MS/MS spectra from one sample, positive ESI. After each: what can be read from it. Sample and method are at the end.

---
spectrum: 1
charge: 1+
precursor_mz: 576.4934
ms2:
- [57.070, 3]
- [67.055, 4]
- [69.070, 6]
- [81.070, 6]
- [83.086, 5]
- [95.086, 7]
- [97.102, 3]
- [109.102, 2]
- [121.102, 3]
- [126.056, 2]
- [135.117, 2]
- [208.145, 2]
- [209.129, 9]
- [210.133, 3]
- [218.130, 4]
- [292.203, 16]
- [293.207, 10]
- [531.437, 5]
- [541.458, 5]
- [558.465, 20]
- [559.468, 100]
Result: Ion formula C34H63N4O3+; adduct and structure open. What was isolated is the M+1 isotope of that ion. It comes off at 1.0 min. CE 35.

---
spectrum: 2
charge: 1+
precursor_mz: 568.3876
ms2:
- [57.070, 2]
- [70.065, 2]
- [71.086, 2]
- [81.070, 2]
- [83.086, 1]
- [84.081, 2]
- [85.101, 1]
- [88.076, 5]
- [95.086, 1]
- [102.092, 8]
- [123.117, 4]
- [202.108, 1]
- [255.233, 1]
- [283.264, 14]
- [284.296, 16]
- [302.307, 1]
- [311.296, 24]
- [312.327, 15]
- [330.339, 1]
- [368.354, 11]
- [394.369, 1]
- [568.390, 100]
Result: C32H55KN3O3+; most likely C32H55N3O3 as [M+K]+. No structure assigned. This ion alone may not settle the call. It comes off at 1.0 min. CE 35.
Assigned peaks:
  57.070 = C4H9+
  70.065 = C4H8N+
  71.086 = C5H11+
  81.070 = C6H9+
  84.081 = C5H10N+
  85.101 = C6H13+
  88.076 = C4H10NO+
  95.086 = C7H11+
  102.092 = C5H12NO+
  123.117 = C9H15+
  283.264 = C18H35O2+
  284.296 = C18H38NO+
  302.307 = C18H40NO2+
  311.296 = C20H39O2+
  312.327 = C20H42NO+
  330.339 = C20H44NO2+
  368.354 = C23H46NO2+
  568.390 = C32H55KN3O3+ (precursor)

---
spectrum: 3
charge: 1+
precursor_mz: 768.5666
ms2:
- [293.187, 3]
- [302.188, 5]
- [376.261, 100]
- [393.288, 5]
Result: Best ion formula, uncertain: C40H81NO10P+. It comes off at 1.0 min. CE 35.

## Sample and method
Organism: Vibrio cholerae
Mass spectrometer: Thermo Fusion Orbitrap
Study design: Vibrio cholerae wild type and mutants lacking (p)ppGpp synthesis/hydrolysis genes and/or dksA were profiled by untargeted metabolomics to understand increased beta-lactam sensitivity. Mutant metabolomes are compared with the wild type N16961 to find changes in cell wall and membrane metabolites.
Sample metadata: strain: N16961 background; material: bacterial cells; method: hilic pos; factor: mutanat; sample source: Bacterial origin
Title: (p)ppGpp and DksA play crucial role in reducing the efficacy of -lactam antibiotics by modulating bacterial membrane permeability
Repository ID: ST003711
